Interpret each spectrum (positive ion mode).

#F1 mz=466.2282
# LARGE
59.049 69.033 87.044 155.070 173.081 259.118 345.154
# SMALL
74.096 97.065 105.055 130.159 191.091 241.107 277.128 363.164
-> [M+NH4]+ of C20H32O11; best candidate, uncertain: CC(O)CC(=O)OC(C)CC(=O)OC(C)CC(=O)OC(C)CC(=O)OC(C)CC(=O)O. Class: Carboxylic acids and derivatives. Confidence 0.67. Elutes at 5.2 min.
Peak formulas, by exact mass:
- 59.049: C3H7O+
- 69.033: C4H5O+
- 87.044: C4H7O2+
- 105.055: C4H9O3+
- 155.070: C8H11O3+
- 173.081: C8H13O4+
- 191.091: C8H15O5+
- 259.118: C12H19O6+
- 277.128: C12H21O7+
- 345.154: C16H25O8+
Structure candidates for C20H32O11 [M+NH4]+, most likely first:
- CC(O)CC(=O)OC(C)CC(=O)OC(C)CC(=O)OC(C)CC(=O)OC(C)CC(=O)O (67%)
- other (33%)

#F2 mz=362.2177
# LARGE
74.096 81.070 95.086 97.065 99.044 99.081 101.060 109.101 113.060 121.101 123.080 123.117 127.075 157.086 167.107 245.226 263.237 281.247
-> Composition C17H32NO7+; not identified further. A better scan would help confirm this. Confidence 0.94. Elutes at 5.3 min.
Peak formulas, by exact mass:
- 81.070: C6H9+
- 95.086: C7H11+
- 97.065: C6H9O+
- 99.044: C5H7O2+
- 99.081: C6H11O+
- 101.060: C5H9O2+
- 109.101: C8H13+
- 113.060: C6H9O2+
- 121.101: C9H13+
- 123.080: C8H11O+
- 123.117: C9H15+
- 127.075: C7H11O2+
- 157.086: C8H13O3+
- 167.107: C10H15O2+

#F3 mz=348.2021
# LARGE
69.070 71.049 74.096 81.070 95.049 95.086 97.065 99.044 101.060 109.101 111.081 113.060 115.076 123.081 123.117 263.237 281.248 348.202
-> Composition C16H30NO7+; not identified further. A better scan would help confirm this. Confidence 0.91. Elutes at 5.3 min.
Peak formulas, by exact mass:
- 69.070: C5H9+
- 71.049: C4H7O+
- 81.070: C6H9+
- 95.049: C6H7O+
- 95.086: C7H11+
- 97.065: C6H9O+
- 99.044: C5H7O2+
- 101.060: C5H9O2+
- 109.101: C8H13+
- 111.081: C7H11O+
- 113.060: C6H9O2+
- 115.076: C6H11O2+
- 123.081: C8H11O+
- 123.117: C9H15+
- 348.202: precursor

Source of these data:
Organism listed for the study: Cyanobacteria
Mass spectrometer: Q Exactive
Preparation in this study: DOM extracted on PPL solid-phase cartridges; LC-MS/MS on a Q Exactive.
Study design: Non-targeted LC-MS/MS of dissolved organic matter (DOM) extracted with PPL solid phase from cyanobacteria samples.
Material: dissolved organic matter PPL extract
Extract: PPL solid phase extraction
Project: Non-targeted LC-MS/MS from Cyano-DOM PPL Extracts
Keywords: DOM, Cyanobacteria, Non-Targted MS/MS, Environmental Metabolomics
